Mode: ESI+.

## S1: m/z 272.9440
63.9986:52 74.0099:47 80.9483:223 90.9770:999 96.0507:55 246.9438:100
Likely inorganic or metal-containing ion. Retention time: 3.7 min.

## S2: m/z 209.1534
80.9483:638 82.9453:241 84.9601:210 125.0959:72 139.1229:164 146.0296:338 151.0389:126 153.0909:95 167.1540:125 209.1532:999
Ion formula C13H21O2+; adduct and structure open. This scan alone may not settle the call. Much of the strong signal is not assigned to this ion. Retention time: 3.7 min.

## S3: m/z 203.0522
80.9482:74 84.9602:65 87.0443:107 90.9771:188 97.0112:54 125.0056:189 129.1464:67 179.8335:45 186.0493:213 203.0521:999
Ion formula C12H11OS+; adduct and structure open. This scan alone may not settle the call. Retention time: 3.7 min.

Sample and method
Instrument: Q Exactive
Study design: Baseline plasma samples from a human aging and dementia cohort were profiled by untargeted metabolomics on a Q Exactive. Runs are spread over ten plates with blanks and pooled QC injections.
Run details: run type: blank
Data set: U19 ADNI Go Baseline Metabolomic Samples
